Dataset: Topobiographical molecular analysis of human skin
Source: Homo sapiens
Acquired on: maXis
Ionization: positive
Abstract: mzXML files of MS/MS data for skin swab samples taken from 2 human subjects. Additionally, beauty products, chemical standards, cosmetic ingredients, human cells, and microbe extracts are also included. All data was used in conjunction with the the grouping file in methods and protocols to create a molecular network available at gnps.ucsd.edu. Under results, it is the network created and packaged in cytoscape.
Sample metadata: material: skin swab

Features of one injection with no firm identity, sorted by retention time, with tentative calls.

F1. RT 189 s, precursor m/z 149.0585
105.033 0.32 C7H5O+ (loss of C2H4O), 105.071 0.01 C8H9+ (loss of CO2), 106.035 0.02, 107.084 0.01, 113.964 0.02, 119.047 0.02 C8H7O+ (loss of CH2O), 119.084 0.01, 129.023 0.02, 131.013 0.02, 131.086 0.01, 147.115 0.02, 149.059 1.00 precursor
Annotation: Tentative composition C9H9O2+. Possibly formed in the source.

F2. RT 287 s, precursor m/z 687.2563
113.059 0.04 C6H9O2+, 117.068 0.04 C9H9+, 229.164 0.05, 245.131 0.04, 251.085 0.04 C20H11+, 284.042 0.04, 295.224 0.04 C18H31O3+, 327.085 0.04, 355.065 0.04, 365.191 0.04, 379.187 0.05 C19H32KO5+, 450.292 0.04, 499.294 0.04, 522.262 0.04, 549.604 0.04, 593.689 0.05, 603.344 0.04, 655.569 0.05, 673.345 0.04, 685.222 0.05, 685.341 0.08, 687.263 1.00 precursor
Annotation: Ion C30H48KO15+, likely [M+K]+ of C30H48O15; structure open. This ion alone may not settle the call.

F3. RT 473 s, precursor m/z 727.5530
131.070 0.10 C6H11O3+, 133.085 0.46 C6H13O3+, 177.112 0.46 C8H17O4+, 199.137 0.12, 221.136 0.31 C10H21O5+, 227.128 0.10 C12H19O4+, 265.164 0.14 C12H25O6+, 269.276 0.10, 309.190 0.21 C14H29O7+, 313.311 0.42 C20H41O2+, 314.313 0.13, 337.100 0.12, 353.215 0.18 C16H33O8+, 357.334 0.35 C22H45O3+, 358.338 0.10, 365.135 0.52, 366.142 0.20, 397.247 0.22, 503.308 0.18 C22H47O12+, 639.513 0.19, 683.530 0.10 C36H75O11+ (loss of C2H4O), 727.553 1.00 precursor
Annotation: Composition C38H79O12+; not identified further. This ion alone may not settle the call.

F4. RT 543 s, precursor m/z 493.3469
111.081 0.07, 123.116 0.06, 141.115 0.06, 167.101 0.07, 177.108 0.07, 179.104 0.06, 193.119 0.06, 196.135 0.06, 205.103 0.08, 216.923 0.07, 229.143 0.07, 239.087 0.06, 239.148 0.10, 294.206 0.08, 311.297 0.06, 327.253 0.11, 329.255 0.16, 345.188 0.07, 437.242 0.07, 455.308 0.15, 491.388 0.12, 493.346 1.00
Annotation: Tentative composition C27H50NaO6+. This ion alone may not settle the call.
